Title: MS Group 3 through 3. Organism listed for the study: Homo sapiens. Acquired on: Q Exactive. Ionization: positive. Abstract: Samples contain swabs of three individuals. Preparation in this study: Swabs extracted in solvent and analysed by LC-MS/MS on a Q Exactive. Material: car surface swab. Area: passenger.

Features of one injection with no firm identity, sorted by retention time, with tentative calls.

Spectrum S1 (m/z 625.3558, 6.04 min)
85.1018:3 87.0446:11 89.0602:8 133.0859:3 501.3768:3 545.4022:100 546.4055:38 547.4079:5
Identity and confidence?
[M+Na]+ of C28H58O11S; a weak lead is CCCCCCCCCCCCCCOCCOCCOCCOCCOCCOCCOCCOS(=O)(=O)O or something close to it. Likely class: Organic sulfuric acids and derivatives.
Possible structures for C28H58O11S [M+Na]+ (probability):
0.67 CCCCCCCCCCCCCCOCCOCCOCCOCCOCCOCCOCCOS(=O)(=O)O
0.33 something else
Peak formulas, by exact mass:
87.0446 = C4H7O2+
89.0602 = C4H9O2+
545.4022 = C28H58NaO8+ (SO3 lost)

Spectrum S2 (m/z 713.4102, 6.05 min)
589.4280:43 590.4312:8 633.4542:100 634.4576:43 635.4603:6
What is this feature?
[M+Na]+ of C32H66O13S; a weak lead is CCCCCCCCCCCCCCOCCOCCOCCOCCOCCOCCOCCOCCOCCOS(=O)(=O)O or something close to it.
Possible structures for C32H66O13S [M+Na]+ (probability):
0.68 CCCCCCCCCCCCCCOCCOCCOCCOCCOCCOCCOCCOCCOCCOS(=O)(=O)O
0.32 something else
Peak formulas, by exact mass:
589.4280 = C30H62NaO9+ (C2H4O4S lost)
633.4542 = C32H66NaO10+ (SO3 lost)

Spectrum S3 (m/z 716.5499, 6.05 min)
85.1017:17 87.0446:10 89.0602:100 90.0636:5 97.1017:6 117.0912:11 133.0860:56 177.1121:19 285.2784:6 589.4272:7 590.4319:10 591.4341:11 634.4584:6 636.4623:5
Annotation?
[M+NH4]+ of C36H74O12; a weak lead is CCCCCCCCCCCCCCOCCOCCOCCOCCOCCOCCOCCOCCOCCOCCOCCO or something close to it. Likely class: Organooxygen compounds.
Possible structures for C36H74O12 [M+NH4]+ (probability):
0.68 CCCCCCCCCCCCCCOCCOCCOCCOCCOCCOCCOCCOCCOCCOCCOCCO
0.32 something else
Peak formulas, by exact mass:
85.1017 = C6H13+
87.0446 = C4H7O2+
89.0602 = C4H9O2+
97.1017 = C7H13+
117.0912 = C6H13O2+
133.0860 = C6H13O3+
177.1121 = C8H17O4+
285.2784 = C18H37O2+

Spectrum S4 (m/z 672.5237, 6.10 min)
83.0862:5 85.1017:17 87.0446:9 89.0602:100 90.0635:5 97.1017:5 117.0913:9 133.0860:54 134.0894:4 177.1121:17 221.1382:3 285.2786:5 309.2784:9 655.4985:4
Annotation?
Ion C34H74NO11+, likely [M+NH4]+ of C34H70O11; structure open. Likely class: Organooxygen compounds.
Possible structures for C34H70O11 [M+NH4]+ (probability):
0.28 CCCCCCCCCCCCCCOCCOCCOCCOCCOCCOCCOCCOCCOCCOCCO
0.05 CCCCCCCCCCCCC(C)OCCOCCOCCOCCOCCOCCOCCOCCOCCOCCO (in silico)
0.67 something else
Peak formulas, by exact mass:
83.0862 = C6H11+
85.1017 = C6H13+
87.0446 = C4H7O2+
89.0602 = C4H9O2+
97.1017 = C7H13+
117.0913 = C6H13O2+
133.0860 = C6H13O3+
177.1121 = C8H17O4+
285.2786 = C18H37O2+
309.2784 = C20H37O2+

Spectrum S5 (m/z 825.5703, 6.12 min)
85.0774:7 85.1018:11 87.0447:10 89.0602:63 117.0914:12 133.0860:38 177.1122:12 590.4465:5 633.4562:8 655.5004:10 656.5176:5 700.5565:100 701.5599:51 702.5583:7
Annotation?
Small ions: 117.0914 C6H13O2+, 89.0602 C4H9O2+, 87.0447 C4H7O2+, 85.1018 C6H13+. Possible markers: 89.0602 (polyethylene glycol unit).

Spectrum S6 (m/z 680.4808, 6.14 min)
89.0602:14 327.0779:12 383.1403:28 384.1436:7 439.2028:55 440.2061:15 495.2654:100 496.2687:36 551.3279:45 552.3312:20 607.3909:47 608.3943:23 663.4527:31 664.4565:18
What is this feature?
[M+NH4]+ of C42H63O4P, probably Tris(2,4-di-tert-butylphenyl)phosphate, CC(C)(C)c1ccc(OP(=O)(Oc2ccc(C(C)(C)C)cc2C(C)(C)C)Oc2ccc(C(C)(C)C)cc2C(C)(C)C)c(C(C)(C)C)c1. Likely class: Organic phosphoric acids and derivatives.
Possible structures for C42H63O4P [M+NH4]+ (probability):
0.84 Tris(2,4-di-tert-butylphenyl)phosphate, CC(C)(C)c1ccc(OP(=O)(Oc2ccc(C(C)(C)C)cc2C(C)(C)C)Oc2ccc(C(C)(C)C)cc2C(C)(C)C)c(C(C)(C)C)c1
0.16 something else
Peak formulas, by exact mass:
327.0779 = C18H16O4P+
383.1403 = C22H24O4P+
439.2028 = C26H32O4P+
495.2654 = C30H40O4P+ (C12H27N lost)
551.3279 = C34H48O4P+ (C8H19N lost)
607.3909 = C38H56O4P+ (C4H11N lost)
663.4527 = C42H64O4P+ (NH3 lost)

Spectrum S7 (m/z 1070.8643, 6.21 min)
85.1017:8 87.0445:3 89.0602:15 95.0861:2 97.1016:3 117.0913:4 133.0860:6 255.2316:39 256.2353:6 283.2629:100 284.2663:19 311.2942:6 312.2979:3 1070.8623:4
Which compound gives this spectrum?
Small ions: 89.0602 C4H9O2+, 85.1017 C6H13+. Possible markers: 89.0602 (polyethylene glycol unit).

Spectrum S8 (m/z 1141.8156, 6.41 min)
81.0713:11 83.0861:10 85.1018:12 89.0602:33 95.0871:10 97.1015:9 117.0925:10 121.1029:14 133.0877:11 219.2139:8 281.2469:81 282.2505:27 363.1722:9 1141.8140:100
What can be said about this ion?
Small ions: 97.1015 C7H13+, 89.0602 C4H9O2+, 85.1018 C6H13+, 83.0861 C6H11+. Possible markers: 89.0602 (polyethylene glycol unit).

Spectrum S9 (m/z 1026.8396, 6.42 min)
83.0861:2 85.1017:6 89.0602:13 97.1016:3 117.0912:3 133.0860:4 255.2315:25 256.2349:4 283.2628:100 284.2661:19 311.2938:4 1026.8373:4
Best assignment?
Small ions: 89.0602 C4H9O2+, 85.1017 C6H13+.

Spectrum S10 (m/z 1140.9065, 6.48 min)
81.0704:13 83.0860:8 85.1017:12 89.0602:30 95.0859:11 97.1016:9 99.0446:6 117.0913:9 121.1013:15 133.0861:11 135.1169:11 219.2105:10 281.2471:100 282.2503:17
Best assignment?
Small ions: 135.1169 C10H15+, 121.1013 C9H13+, 117.0913 C6H13O2+, 99.0446 C5H7O2+, 97.1016 C7H13+, 95.0859 C7H11+, 89.0602 C4H9O2+, 85.1017 C6H13+, 83.0860 C6H11+, 81.0704 C6H9+. Possible markers: 89.0602 (polyethylene glycol unit).

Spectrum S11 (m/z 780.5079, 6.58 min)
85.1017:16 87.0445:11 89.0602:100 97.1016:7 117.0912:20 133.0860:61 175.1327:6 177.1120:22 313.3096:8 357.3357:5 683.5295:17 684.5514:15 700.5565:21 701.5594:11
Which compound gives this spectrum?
Best ion formula, uncertain: C36H78NO14S+.
Possible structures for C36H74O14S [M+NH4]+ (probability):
0.49 CCCCCCCCCCCCCCCCOCCOCCOCCOCCOCCOCCOCCOCCOCCOCCOS(=O)(=O)O
0.51 something else
Peak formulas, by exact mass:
85.1017 = C6H13+
87.0445 = C4H7O2+
89.0602 = C4H9O2+
97.1016 = C7H13+
117.0912 = C6H13O2+
133.0860 = C6H13O3+
175.1327 = C9H19O3+
177.1120 = C8H17O4+
313.3096 = C20H41O2+
357.3357 = C22H45O3+
683.5295 = C36H75O11+ (H3NO3S lost)

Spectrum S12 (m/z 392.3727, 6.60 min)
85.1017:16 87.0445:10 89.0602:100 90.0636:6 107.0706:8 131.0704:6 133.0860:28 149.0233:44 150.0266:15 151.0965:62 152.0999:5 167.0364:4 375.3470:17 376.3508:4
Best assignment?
[M+NH4]+ of C22H46O4; a weak lead is 2-[2-(2-hexadecoxyethoxy)ethoxy]ethanol, CCCCCCCCCCCCCCCCOCCOCCOCCO or something close to it. Likely class: Organooxygen compounds.
Possible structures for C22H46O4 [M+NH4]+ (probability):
0.69 2-[2-(2-hexadecoxyethoxy)ethoxy]ethanol, CCCCCCCCCCCCCCCCOCCOCCOCCO
0.31 something else
Peak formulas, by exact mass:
85.1017 = C6H13+
87.0445 = C4H7O2+
107.0706 = C4H11O3+
131.0704 = C6H11O3+
151.0965 = C6H15O4+
375.3470 = C22H47O4+ (NH3 lost)

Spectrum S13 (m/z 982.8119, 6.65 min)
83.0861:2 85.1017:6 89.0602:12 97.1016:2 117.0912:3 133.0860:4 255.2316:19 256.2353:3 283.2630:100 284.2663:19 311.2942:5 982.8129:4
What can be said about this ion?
Small ions: 89.0602 C4H9O2+, 85.1017 C6H13+.

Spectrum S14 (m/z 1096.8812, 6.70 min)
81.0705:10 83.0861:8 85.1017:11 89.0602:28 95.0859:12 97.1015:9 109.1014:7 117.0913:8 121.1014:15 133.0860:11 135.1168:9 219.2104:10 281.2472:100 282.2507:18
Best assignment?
Small ions: 135.1168 C10H15+, 121.1014 C9H13+, 117.0913 C6H13O2+, 109.1014 C8H13+, 97.1015 C7H13+, 95.0859 C7H11+, 89.0602 C4H9O2+, 85.1017 C6H13+, 83.0861 C6H11+, 81.0705 C6H9+. Possible markers: 89.0602 (polyethylene glycol unit).

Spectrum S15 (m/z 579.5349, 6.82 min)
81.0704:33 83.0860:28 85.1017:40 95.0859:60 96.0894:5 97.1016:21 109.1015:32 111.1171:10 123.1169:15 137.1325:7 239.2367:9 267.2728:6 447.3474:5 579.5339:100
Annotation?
Ion C37H71O4+, likely [M+H-H2O]+ of C37H72O5; structure open. Likely class: Glycerolipids.
Peak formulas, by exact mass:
81.0704 = C6H9+
83.0860 = C6H11+
85.1017 = C6H13+
95.0859 = C7H11+
97.1016 = C7H13+
109.1015 = C8H13+
111.1171 = C8H15+
123.1169 = C9H15+
137.1325 = C10H17+
239.2367 = C16H31O+
579.5339 = precursor
